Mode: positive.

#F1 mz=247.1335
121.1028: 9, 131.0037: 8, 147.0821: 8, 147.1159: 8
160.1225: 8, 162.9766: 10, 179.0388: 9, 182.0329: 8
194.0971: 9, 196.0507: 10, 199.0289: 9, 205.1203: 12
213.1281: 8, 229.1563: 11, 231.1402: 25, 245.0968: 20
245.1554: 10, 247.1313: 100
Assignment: Ion formula probably C15H19O3+. It comes off at 3.5 min.

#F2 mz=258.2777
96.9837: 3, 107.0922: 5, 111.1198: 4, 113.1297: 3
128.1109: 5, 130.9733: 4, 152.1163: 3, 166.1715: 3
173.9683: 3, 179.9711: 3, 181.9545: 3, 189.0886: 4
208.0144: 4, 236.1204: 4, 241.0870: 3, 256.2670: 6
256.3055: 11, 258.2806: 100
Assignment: Ion formula probably C16H36NO+. This scan alone may not settle the call. It comes off at 5.5 min.

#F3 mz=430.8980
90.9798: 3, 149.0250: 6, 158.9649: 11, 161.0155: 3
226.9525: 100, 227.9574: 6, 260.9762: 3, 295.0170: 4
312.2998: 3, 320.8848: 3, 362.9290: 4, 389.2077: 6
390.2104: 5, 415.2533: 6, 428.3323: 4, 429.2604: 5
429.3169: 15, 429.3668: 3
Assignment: Likely inorganic or metal-containing ion. This scan alone may not settle the call. (p = 0.58). It comes off at 10.7 min.

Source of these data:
Source: Cyanobacteria
Mass spectrometer: maXis
Preparation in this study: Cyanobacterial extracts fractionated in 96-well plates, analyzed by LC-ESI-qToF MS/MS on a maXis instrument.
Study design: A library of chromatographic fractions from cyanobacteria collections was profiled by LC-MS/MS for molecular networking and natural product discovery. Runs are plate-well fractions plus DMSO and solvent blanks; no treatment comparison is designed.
Method: LC-ESI-qToF MS/MS, maXis
Title: Cyanobacteria
Accession: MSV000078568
